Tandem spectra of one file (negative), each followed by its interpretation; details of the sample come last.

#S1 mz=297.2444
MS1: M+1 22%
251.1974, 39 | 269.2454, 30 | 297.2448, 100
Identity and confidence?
The ion is C18H33O3-. This scan alone may not settle the call. Observed at 461 s.

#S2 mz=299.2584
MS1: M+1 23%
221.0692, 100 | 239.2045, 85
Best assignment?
Ion formula probably C18H35O3-. This scan alone may not settle the call. Some main peaks are unassigned, so the spectrum may be mixed. Observed at 470 s.

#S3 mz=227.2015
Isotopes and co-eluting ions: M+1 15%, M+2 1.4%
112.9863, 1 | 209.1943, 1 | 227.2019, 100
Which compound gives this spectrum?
The ion is C14H27O2-. This scan alone may not settle the call. Observed at 476 s.

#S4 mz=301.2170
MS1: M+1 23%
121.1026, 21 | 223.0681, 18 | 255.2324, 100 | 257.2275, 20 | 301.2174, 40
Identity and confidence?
Ion C20H29O2-, likely [M-H]- of C20H30O2; structure open. Some main peaks are unassigned, so the spectrum may be mixed. Observed at 478 s.

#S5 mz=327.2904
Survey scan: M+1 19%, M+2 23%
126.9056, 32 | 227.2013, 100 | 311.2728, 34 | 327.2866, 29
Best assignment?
Ion C20H39O3-, likely [M-H]- of C20H40O3; structure open. Likely class: Fatty Acyls. Estimated probability 0.79. Observed at 478 s.
Fragment ions: 227.2013 C14H27O2-

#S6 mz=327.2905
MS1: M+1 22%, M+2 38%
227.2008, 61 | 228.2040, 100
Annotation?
The ion is C20H39O3-. This scan alone may not settle the call. Some main peaks are unassigned, so the spectrum may be mixed. Observed at 480 s.

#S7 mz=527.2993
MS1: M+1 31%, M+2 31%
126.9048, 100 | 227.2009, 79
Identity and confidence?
Ion formula probably C25H48ClO9-. Another ion of the same compound would help confirm this. Some main peaks are unassigned, so the spectrum may be mixed. Observed at 480 s.

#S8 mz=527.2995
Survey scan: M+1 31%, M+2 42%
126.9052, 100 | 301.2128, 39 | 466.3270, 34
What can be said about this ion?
Ion formula probably C25H48ClO9-. Another ion of the same compound would help confirm this. Some main peaks are unassigned, so the spectrum may be mixed. Observed at 482 s.

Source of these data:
Sample origin: Asparagopsis taxiformis
Mass spectrometer: Bruker timsTOF
Material: gametophyte thalli
Sampling year: 2021
Extract: crude extract
Time: Summer
This injection: temp: 29; month: 8
Dataset: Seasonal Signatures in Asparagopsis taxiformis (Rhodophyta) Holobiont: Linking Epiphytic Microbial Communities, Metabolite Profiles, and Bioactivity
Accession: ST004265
